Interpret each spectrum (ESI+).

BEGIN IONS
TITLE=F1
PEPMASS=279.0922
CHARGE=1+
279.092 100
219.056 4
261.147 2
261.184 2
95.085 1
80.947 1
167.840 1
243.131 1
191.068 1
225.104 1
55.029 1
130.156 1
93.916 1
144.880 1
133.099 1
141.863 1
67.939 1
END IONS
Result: Low-mass fragments fit 95.085 C7H11+, 55.029 C2H3N2+. It comes off at 1.3 min.

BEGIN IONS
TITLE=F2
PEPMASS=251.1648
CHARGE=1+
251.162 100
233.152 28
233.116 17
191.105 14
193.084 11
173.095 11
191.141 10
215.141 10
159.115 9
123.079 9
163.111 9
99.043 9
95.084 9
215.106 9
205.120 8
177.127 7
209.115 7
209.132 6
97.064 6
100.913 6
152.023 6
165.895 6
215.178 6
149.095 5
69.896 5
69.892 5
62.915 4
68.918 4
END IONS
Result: Likely formula C15H22O3 ([M+H]+, ion C15H23O3+). (p = 0.82). It comes off at 1.9 min.
Peaks:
95.084 C7H11+
97.064 C6H9O+
99.043 C5H7O2+
123.079 C8H11O+
149.095 C10H13O+
159.115 C12H15+ (loss of C3H8O3)
163.111 C11H15O+ (loss of C4H8O2)
173.095 C12H13O+ (loss of C3H10O2)
177.127 C12H17O+ (loss of C3H6O2)
191.105 C12H15O2+ (loss of C3H8O)
191.141 C13H19O+ (loss of C2H4O2)
193.084 C11H13O3+ (loss of C4H10)
209.115 C12H17O3+ (loss of C3H6)
215.141 C15H19O+ (loss of 2 H2O)
233.152 C15H21O2+ (loss of H2O)
251.162 precursor

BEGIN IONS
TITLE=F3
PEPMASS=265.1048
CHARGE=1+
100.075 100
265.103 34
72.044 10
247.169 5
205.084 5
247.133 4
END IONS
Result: Tentative composition C12H18NaO5+. Another ion of the same compound would help confirm this. It comes off at 2.0 min.

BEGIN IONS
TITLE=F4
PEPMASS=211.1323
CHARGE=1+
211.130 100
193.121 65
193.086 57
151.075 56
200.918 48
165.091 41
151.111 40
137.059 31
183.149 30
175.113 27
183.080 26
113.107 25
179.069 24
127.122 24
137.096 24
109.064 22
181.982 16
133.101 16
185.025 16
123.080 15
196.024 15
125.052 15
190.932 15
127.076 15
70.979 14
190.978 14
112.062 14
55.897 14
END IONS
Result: Likely formula C12H18O3 ([M+H]+, ion C12H19O3+). It comes off at 2.5 min.

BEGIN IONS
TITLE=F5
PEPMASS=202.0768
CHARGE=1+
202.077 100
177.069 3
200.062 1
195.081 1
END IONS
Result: Reads as calcium adduct ion (CaC10H14N2+). (p = 0.53). It comes off at 6.2 min.

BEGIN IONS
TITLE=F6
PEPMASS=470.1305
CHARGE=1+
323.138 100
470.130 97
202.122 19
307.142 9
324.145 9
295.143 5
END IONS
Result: No annotation. It comes off at 6.6 min.

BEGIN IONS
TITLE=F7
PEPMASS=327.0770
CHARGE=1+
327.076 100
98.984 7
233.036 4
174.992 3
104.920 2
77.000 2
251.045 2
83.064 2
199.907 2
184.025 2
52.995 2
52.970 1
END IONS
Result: Tentative composition C15H16N2NaO3S+. (p = 0.62). It comes off at 7.1 min.
Peaks:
77.000 C3H2NaO+
174.992 C6H4N2NaOS+
251.045 C9H12N2NaO3S+ (loss of C6H4)
327.076 precursor

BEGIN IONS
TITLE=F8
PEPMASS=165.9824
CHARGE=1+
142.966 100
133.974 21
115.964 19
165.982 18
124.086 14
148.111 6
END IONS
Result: Likely inorganic or metal-containing ion. (p = 0.80). It comes off at 9.9 min.

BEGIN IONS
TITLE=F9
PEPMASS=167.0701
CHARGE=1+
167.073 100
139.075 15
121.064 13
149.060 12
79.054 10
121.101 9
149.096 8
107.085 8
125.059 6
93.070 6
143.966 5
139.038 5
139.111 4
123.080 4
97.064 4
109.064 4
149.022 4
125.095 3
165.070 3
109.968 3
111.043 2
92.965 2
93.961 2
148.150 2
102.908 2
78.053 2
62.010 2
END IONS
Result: Precursor loses H2O to 149.060, CO to 139.075, C2H2O to 125.059, CH2O2 to 121.064. Low-mass fragments fit 107.085 C8H11+, 93.070 C7H9+, 79.054 C6H7+. It comes off at 15.8 min.

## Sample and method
Acquired on: LTQ Orbitrap Elite
Sample: run type: pooled QC
Title: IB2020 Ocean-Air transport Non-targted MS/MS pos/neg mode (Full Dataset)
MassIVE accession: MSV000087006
